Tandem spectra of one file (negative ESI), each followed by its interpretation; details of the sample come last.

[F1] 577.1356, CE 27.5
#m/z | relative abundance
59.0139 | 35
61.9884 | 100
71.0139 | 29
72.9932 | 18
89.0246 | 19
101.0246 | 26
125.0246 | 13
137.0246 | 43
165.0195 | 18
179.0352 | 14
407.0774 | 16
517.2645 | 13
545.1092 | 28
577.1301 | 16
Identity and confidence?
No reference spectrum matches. Formula: undetermined. Fragments with one fitting formula: 165.0195 C8H5O4-, 125.0246 C6H5O3-, 101.0246 C4H5O3-, 89.0246 C3H5O3-, 72.9932 C2HO3-, 71.0139 C3H3O2-, 59.0139 C2H3O2-. Often a marker: 89.0246 (lactate); isomers are possible.

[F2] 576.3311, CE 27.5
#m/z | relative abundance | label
59.0138 | 26 | C2H3O2-
61.9883 | 9 | 
78.9591 | 25 | O3P-
152.9962 | 4 | C3H6O5P-
168.0434 | 5 | C4H11NO4P-
224.0693 | 11 | C7H15NO5P-
242.0802 | 3 | 
277.2173 | 100 | C18H29O2-
278.2206 | 7 | 
502.2942 | 73 | C25H45NO7P- loss of C3H6O2
503.2973 | 7 | 
What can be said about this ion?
C28H51NO9P-; most likely C26H48NO7P as [M+CH3COO]-. No structure assigned. (p = 0.85).

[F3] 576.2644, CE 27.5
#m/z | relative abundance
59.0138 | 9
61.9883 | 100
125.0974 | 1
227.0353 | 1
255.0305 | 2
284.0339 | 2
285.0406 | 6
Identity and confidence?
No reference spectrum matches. Ranked ion formulas (unconfirmed): C30H42NO8S- (score 0.84, explains 100%). Under C30H42NO8S-: fragments: 285.0406 C15H9O6-, 59.0138 C2H3O2-.

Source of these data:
Source given for the study: Laurus nobilis
Acquired on: Q Exactive
Dataset: Reference metabolome of Laurus nobilis, several tissues, redundant spectra removed
